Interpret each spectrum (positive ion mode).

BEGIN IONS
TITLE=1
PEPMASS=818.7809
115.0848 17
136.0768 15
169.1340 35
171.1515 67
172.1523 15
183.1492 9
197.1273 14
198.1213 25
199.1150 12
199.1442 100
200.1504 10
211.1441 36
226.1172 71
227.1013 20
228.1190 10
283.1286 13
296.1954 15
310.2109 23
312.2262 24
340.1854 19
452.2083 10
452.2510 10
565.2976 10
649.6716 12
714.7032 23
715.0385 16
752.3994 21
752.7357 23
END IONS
By mass alone: 169.1340 C9H17N2O+. Retention time: 3.8 min.

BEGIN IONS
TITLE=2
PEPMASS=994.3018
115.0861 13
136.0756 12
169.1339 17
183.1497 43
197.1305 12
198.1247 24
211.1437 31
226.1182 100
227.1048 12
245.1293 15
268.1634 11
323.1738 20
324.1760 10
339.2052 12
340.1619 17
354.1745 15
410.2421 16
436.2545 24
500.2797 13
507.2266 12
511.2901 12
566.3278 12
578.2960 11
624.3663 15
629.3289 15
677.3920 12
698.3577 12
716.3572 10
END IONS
By mass alone: 169.1339 C9H17N2O+, 115.0861 C5H11N2O+. Retention time: 4.9 min.

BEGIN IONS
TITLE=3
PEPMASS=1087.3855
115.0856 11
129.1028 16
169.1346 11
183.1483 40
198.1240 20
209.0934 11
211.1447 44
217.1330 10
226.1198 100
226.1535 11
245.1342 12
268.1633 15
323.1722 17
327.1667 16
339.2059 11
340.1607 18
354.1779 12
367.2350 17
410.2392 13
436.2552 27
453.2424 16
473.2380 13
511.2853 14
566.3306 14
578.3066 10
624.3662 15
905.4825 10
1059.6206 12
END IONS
By mass alone: 129.1028 C6H13N2O+. Retention time: 4.9 min.

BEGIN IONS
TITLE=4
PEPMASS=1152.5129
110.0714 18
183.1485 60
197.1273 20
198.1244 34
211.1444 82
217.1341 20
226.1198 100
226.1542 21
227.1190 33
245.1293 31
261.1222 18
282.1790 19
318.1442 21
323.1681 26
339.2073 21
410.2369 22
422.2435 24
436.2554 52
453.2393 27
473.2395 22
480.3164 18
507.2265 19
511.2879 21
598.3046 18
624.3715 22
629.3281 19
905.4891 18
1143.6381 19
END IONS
By mass alone: 110.0714 C5H8N3+. Retention time: 5.0 min.

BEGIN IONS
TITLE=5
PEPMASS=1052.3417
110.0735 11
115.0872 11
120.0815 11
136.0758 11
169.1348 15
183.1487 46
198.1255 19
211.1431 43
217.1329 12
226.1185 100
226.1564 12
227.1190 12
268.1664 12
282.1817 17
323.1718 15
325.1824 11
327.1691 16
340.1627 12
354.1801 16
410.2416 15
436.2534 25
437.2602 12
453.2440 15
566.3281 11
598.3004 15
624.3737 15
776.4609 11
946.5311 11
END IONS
By mass alone: 136.0758 C8H10NO+, 120.0815 C8H10N+, 115.0872 C5H11N2O+. Retention time: 5.0 min.

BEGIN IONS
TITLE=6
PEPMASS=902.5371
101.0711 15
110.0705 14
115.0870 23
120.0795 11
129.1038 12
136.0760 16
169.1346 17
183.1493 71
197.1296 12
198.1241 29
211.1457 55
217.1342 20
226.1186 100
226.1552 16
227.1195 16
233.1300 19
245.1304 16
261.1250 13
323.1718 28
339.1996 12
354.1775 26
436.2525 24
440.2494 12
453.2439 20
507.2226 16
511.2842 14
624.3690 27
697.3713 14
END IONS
By mass alone: 136.0760 C8H10NO+, 115.0870 C5H11N2O+, 101.0711 C4H9N2O+. Retention time: 5.0 min.

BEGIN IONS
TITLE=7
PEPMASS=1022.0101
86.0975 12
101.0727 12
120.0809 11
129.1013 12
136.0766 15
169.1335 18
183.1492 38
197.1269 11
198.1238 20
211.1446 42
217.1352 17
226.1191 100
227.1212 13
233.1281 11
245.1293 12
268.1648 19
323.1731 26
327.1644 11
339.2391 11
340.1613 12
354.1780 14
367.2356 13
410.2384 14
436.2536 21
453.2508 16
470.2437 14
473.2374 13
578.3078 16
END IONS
By mass alone: 136.0766 C8H10NO+, 120.0809 C8H10N+. Retention time: 5.0 min.

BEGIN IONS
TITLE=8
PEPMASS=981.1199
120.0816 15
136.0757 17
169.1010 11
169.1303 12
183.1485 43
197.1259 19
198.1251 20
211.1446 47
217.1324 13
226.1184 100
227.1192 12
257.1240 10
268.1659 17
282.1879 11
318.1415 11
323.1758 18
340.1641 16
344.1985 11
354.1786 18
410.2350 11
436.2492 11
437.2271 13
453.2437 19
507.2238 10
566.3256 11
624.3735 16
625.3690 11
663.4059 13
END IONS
By mass alone: 169.1010 C13H13+, 120.0816 C8H10N+. Retention time: 5.1 min.

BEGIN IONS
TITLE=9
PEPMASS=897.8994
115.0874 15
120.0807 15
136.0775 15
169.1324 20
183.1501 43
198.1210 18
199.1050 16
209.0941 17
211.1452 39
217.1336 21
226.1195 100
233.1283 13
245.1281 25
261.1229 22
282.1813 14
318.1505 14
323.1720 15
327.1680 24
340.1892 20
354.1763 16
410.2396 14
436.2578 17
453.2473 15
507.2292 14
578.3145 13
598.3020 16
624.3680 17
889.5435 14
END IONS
By mass alone: 120.0807 C8H10N+, 115.0874 C5H11N2O+. Retention time: 5.1 min.

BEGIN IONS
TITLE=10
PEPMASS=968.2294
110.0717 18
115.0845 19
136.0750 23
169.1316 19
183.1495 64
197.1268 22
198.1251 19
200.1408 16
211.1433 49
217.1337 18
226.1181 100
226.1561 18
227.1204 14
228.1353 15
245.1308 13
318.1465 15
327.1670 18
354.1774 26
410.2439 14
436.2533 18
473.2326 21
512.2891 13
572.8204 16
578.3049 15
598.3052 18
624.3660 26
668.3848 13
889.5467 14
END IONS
By mass alone: 110.0717 C5H8N3+. Retention time: 5.1 min.

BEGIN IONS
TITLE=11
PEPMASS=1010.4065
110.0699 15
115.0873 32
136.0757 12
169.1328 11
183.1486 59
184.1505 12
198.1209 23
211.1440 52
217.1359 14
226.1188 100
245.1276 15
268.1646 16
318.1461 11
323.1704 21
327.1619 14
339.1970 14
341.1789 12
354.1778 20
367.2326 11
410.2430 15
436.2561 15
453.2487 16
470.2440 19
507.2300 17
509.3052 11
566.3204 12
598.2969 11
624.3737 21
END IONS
By mass alone: 136.0757 C8H10NO+, 115.0873 C5H11N2O+. Retention time: 5.1 min.

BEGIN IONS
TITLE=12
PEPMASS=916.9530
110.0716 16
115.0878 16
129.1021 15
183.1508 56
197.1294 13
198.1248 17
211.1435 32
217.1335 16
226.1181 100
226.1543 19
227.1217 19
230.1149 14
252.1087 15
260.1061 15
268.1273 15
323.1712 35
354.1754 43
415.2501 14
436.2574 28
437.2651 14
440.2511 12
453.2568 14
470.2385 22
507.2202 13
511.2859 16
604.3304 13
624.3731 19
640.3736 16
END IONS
By mass alone: 110.0716 C5H8N3+. Retention time: 5.2 min.

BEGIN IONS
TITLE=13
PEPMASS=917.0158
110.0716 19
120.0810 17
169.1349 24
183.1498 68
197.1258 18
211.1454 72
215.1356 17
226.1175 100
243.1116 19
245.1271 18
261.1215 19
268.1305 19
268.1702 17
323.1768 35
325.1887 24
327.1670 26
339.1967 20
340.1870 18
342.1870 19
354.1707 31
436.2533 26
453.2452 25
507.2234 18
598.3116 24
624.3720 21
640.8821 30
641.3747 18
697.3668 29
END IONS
By mass alone: 120.0810 C8H10N+, 110.0716 C5H8N3+. Retention time: 5.2 min.

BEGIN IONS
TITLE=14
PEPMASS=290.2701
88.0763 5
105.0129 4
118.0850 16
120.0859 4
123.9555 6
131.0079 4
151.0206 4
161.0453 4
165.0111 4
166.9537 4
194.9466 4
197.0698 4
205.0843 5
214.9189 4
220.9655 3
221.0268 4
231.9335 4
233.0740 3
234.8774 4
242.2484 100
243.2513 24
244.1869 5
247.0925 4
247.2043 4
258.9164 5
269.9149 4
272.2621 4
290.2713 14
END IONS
Composition C16H36NO3+; not identified further. This scan alone may not settle the call. Estimated probability 0.92. Retention time: 5.4 min.
Peak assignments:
88.0763 C4H10NO+
242.2484 C15H32NO+ (CH4O2 lost)
290.2713 C16H36NO3+ precursor
Candidates, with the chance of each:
16-hydroxypalmitic acid, O=C(O)CCCCCCCCCCCCCCCO as [M+NH4]+ (0.06)
N,N-bis(2-hydroxyethyl)dodecan-1-amine oxide, CCCCCCCCCCCC[N+]([O-])(CCO)CCO as [M+H]+ (0.04)
hydroxyhexadecanoate, CCCCCCCCCCCCCCC(O)C(=O)O as [M+NH4]+ (0.03)
other (0.87)

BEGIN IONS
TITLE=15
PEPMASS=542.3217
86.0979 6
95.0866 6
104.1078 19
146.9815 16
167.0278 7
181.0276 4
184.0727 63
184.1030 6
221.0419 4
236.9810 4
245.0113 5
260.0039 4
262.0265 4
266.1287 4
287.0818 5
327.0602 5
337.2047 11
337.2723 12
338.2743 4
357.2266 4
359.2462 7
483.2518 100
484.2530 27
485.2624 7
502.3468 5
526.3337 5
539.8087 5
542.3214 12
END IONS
Tentatively the lipid LPC 20:5 (C28H48NO7P, [M+H]+). This scan alone may not settle the call. Estimated probability 0.53. Retention time: 6.3 min.
Peak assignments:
95.0866 C7H11+
104.1078 C5H14NO+
184.0727 C5H15NO4P+
262.0265 C12H9NO4P+
483.2518 C25H40O7P+ (C3H9N lost)
542.3214 C28H49NO7P+ precursor

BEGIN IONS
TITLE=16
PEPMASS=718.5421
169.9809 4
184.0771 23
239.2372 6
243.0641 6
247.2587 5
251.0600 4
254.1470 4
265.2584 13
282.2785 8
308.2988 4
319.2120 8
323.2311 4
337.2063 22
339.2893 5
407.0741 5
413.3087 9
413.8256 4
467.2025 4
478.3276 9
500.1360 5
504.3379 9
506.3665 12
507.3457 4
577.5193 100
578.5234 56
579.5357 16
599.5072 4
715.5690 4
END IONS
Ion formula probably C39H77NO8P+. This scan alone may not settle the call. Retention time: 8.1 min.

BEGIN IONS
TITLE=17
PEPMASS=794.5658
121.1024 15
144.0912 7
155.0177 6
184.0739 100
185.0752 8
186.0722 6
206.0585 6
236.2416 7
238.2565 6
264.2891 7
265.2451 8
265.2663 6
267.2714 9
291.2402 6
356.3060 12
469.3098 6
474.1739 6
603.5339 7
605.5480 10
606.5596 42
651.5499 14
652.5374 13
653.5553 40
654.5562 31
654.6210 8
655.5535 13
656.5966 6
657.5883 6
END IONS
Ion formula probably C45H81NO8P+. This scan alone may not settle the call. Retention time: 9.4 min.

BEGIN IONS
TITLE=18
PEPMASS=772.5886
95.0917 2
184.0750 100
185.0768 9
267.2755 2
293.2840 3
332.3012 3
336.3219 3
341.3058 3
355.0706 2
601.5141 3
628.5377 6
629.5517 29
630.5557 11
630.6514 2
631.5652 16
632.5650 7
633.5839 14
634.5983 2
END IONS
Composition C43H83NO8P+; not identified further. Retention time: 9.4 min.

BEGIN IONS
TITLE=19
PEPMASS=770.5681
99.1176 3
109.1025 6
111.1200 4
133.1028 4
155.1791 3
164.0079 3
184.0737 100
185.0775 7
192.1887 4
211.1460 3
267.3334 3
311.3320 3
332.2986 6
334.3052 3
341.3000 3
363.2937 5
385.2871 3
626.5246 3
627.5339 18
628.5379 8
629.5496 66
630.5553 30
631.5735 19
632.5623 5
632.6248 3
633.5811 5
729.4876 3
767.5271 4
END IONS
Composition C43H81NO8P+; not identified further. This scan alone may not settle the call. Estimated probability 0.95. Retention time: 9.5 min.
Peak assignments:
184.0737 C5H15NO4P+
627.5339 C41H71O4+
629.5496 C41H73O4+
633.5811 C41H77O4+

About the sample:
Species: Homo sapiens
MS platform: maXis
Run details: clinical group: healthy; method: positive ESI, C18 RP-UPLC, maXis Impact, 10 uL injection; extract: methanol-water (4:1); material: breast milk
Accession: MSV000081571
